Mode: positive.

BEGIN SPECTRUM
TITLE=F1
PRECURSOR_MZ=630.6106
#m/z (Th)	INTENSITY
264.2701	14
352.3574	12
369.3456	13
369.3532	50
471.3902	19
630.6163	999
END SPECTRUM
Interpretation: Composition C40H81NNaO2+; not identified further. This ion alone may not settle the call. Eluted at 8.9 min.

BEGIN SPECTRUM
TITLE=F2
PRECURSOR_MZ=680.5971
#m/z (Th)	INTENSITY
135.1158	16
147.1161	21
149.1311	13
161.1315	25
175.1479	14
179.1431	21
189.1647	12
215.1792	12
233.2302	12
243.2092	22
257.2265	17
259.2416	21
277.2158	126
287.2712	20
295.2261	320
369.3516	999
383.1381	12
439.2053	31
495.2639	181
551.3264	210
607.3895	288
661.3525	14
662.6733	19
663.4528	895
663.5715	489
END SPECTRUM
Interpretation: Tentatively CCCc1oc(CCCCCCCCC(=O)OC2CCC3(C)C(=CCC4C3CCC3(C)C(C(C)CCCC(C)C)CCC43)C2)c(C)c1C or a related isomer (C45H74O3, [M+NH4]+). Likely class: Steroids and steroid derivatives. (p = 0.52). Eluted at 9.5 min.
Peak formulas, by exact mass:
663.5715: C45H75O3+ loss of NH3
369.3516: C27H45+
295.2261: C18H31O3+
277.2158: C18H29O2+

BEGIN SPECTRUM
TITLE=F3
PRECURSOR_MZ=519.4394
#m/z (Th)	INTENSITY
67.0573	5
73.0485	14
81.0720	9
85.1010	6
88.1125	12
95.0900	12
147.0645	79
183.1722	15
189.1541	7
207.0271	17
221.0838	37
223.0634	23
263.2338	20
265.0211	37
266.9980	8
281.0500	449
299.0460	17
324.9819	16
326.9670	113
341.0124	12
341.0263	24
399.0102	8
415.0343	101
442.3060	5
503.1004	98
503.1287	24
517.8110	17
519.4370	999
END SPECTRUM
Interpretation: Reads as siloxane background ion. (p = 0.95). Eluted at 9.9 min.

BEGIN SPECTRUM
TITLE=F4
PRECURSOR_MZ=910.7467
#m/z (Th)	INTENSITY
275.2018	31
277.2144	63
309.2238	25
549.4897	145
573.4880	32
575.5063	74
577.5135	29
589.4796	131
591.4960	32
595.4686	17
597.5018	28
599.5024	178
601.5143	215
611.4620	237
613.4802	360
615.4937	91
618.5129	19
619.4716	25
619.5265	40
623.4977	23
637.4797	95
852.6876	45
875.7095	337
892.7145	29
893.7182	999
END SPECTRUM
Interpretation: Likely formula C57H96O7 ([M+NH4]+, ion C57H100NO7+). Likely class: Glycerolipids. (p = 0.94). Eluted at 9.1 min.
Peak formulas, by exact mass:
893.7182: C57H97O7+ loss of NH3
875.7095: C57H95O6+ loss of H2O + NH3
637.4797: C41H65O5+
615.4937: C39H67O5+
613.4802: C39H65O5+
599.5024: C39H67O4+
589.4796: C37H65O5+
549.4897: C35H65O4+
277.2144: C18H29O2+

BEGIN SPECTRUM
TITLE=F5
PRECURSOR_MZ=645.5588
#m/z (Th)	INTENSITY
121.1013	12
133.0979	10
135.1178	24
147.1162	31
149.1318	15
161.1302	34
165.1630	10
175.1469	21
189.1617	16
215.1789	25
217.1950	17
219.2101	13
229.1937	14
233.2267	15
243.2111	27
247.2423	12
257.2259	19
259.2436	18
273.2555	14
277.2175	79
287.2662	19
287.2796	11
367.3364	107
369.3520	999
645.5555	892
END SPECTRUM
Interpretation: Tentatively the lipid CE 18:4 (C45H72O2, [M+H]+). (p = 0.60). Eluted at 9.1 min.
Peak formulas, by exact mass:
645.5555: C45H73O2+ (precursor)
369.3520: C27H45+
367.3364: C27H43+
277.2175: C18H29O2+

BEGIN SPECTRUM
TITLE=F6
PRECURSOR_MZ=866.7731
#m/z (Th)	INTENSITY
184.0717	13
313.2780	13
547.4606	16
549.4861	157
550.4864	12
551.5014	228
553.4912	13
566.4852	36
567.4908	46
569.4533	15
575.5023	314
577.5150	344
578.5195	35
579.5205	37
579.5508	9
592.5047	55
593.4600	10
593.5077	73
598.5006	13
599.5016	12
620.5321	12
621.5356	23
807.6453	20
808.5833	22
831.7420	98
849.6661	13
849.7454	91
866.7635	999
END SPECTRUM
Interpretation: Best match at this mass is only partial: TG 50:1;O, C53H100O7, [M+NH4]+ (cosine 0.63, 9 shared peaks). Losses from the precursor: NH3 to 849.7454. Eluted at 9.4 min.

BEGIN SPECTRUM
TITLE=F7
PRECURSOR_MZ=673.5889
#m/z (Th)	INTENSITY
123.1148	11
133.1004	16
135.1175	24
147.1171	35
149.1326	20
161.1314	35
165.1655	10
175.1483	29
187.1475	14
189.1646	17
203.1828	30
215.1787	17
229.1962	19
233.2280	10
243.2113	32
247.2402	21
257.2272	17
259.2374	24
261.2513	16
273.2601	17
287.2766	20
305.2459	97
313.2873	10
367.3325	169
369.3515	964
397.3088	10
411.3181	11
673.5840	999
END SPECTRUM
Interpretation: Formula candidates: C42H77N2O4+ (87% of fragment height). Eluted at 9.4 min.

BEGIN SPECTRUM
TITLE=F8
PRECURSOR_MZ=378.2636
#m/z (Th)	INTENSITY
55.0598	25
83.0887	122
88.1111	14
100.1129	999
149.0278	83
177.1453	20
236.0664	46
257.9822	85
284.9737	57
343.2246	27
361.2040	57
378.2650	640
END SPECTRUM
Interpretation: Formula candidates: C22H36NO4+ (40% of fragment height). Low-mass fragments fit 100.1129 C6H14N+. Eluted at 9.7 min.

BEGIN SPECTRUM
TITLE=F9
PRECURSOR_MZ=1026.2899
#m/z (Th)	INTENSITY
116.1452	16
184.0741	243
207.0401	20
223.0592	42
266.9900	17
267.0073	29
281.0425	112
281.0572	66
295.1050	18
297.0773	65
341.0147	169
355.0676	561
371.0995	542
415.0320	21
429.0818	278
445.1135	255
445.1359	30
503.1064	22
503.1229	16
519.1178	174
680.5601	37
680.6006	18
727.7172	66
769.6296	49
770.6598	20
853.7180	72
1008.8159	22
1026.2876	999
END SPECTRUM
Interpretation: Reads as siloxane background ion. (p = 0.95). Eluted at 10.3 min.

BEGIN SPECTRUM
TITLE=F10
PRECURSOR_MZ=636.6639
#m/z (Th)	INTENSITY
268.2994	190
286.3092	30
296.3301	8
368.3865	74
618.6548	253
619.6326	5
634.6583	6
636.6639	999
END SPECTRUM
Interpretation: Tentatively N-[(2S,3R)-3-hydroxyoctadecan-2-yl]tetracosanamide, CCCCCCCCCCCCCCCCCCCCCCCC(=O)NC(C)C(O)CCCCCCCCCCCCCCC or a related isomer (C42H85NO2, [M+H]+). (p = 0.53). Eluted at 9.3 min.
Structure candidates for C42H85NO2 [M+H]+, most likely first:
N-[(2S,3R)-3-hydroxyoctadecan-2-yl]tetracosanamide, CCCCCCCCCCCCCCCCCCCCCCCC(=O)NC(C)C(O)CCCCCCCCCCCCCCC, p=0.53
N-(1-hydroxyoctadecan-2-yl)tetracosanamide, CCCCCCCCCCCCCCCCCCCCCCCC(=O)NC(CO)CCCCCCCCCCCCCCCC, p=0.05
something else, p=0.42
Peak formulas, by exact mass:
618.6548: C42H84NO+ loss of H2O
368.3865: C24H50NO+
286.3092: C18H40NO+
268.2994: C18H38N+

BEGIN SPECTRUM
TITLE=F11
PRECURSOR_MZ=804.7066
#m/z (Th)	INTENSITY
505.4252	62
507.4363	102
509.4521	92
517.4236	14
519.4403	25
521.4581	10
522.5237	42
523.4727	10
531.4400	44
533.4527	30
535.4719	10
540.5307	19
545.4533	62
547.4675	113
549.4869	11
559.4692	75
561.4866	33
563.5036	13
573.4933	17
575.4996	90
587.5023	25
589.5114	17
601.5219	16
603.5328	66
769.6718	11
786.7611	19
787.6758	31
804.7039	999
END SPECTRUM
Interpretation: Composition C50H94NO6+; not identified further. Likely class: Glycerolipids. (p = 0.98). Eluted at 9.8 min.
Peak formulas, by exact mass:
804.7039: C50H94NO6+ (precursor)
787.6758: C50H91O6+ loss of NH3
769.6718: C50H89O5+ loss of H2O + NH3
603.5328: C39H71O4+
601.5219: C39H69O4+
587.5023: C38H67O4+
575.4996: C37H67O4+
563.5036: C36H67O4+
561.4866: C36H65O4+
559.4692: C36H63O4+
549.4869: C35H65O4+
545.4533: C35H61O4+
535.4719: C34H63O4+
533.4527: C34H61O4+
531.4400: C34H59O4+
523.4727: C33H63O4+
522.5237: C34H68NO2+
521.4581: C33H61O4+
519.4403: C33H59O4+
517.4236: C33H57O4+
505.4252: C32H57O4+

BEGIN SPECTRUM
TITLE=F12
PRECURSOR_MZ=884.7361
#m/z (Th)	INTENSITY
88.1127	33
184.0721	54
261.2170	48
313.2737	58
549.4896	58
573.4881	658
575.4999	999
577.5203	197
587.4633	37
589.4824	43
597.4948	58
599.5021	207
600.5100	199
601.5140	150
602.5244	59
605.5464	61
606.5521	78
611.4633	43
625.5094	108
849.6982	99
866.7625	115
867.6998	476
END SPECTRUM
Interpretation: Tentative composition C55H98NO7+. Eluted at 9.6 min.
Peak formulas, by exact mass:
849.6982: C55H93O6+ loss of H2O + NH3
625.5094: C40H67NO4+•
611.4633: C39H63O5+
605.5464: C39H73O4+
600.5100: C39H68O4+•
599.5021: C39H67O4+
589.4824: C37H65O5+
577.5203: C37H69O4+
575.4999: C37H67O4+
573.4881: C37H65O4+
549.4896: C35H65O4+
313.2737: C19H37O3+

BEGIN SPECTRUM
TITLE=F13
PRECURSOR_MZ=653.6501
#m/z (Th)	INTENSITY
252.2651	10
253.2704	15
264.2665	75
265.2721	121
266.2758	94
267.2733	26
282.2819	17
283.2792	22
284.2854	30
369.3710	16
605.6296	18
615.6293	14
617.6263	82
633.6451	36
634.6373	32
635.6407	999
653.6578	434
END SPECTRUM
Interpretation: Formula candidates: C41H85N2O3+ (38% of fragment height). The first would be C41H84N2O3 as [M+H]+. Losses from the precursor: H2O to 635.6407. Eluted at 8.9 min.

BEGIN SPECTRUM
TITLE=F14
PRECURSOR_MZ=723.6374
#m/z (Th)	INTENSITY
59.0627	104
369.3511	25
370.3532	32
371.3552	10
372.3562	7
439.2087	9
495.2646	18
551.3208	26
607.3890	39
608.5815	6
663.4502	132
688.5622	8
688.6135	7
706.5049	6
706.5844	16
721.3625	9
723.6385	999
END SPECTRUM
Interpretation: Tentative composition C47H83N2O3+. This ion alone may not settle the call. Eluted at 9.2 min.

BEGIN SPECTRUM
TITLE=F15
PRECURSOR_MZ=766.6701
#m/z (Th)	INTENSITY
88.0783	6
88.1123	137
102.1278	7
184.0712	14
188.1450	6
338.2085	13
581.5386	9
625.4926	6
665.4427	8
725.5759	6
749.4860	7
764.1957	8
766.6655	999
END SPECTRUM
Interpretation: Low-mass fragments fit 102.1278 C6H16N+, 88.1123 C5H14N+. Eluted at 8.8 min.

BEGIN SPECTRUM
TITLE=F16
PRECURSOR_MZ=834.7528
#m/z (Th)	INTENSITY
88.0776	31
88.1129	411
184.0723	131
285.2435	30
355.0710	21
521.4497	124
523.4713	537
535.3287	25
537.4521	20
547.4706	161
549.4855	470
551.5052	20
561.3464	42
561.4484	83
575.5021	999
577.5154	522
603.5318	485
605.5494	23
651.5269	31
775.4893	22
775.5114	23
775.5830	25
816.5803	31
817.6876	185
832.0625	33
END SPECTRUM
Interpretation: Tentative composition C52H100NO6+. (p = 0.63). Eluted at 9.6 min.
Peak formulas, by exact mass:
603.5318: C39H71O4+
577.5154: C37H69O4+
575.5021: C37H67O4+
549.4855: C35H65O4+
547.4706: C35H63O4+
523.4713: C33H63O4+
184.0723: C9H12O4+•

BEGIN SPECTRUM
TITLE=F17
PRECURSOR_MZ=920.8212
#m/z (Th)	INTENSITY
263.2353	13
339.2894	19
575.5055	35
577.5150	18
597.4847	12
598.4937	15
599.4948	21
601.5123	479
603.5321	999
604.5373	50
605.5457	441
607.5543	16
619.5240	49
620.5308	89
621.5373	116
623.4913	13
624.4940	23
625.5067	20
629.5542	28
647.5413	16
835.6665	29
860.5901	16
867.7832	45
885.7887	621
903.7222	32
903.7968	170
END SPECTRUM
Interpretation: Tentative composition C57H110NO7+. Eluted at 9.7 min.
Peak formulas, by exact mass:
903.7968: C57H107O7+ loss of NH3
885.7887: C57H105O6+ loss of H2O + NH3
867.7832: C57H103O5+ loss of 2 H2O + NH3
605.5457: C39H73O4+
603.5321: C39H71O4+

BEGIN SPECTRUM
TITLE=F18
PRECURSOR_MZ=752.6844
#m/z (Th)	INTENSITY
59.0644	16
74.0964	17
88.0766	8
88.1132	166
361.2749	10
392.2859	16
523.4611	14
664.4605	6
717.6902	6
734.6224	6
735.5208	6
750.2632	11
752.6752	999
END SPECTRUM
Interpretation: Low-mass fragments fit 88.0766 C4H10NO+, 74.0964 C4H12N+. Eluted at 9.2 min.

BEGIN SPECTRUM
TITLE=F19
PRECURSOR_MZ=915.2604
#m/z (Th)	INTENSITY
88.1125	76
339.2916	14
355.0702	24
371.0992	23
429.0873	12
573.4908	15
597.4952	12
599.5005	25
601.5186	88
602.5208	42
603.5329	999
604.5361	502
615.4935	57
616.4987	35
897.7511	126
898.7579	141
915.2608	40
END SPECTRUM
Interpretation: Reads as siloxane background ion. A better scan would help confirm this. (p = 0.93). Eluted at 10.0 min.

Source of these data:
Run type: standard
Method: QTOF positive mode
Material: pooled human plasma standard
Dataset: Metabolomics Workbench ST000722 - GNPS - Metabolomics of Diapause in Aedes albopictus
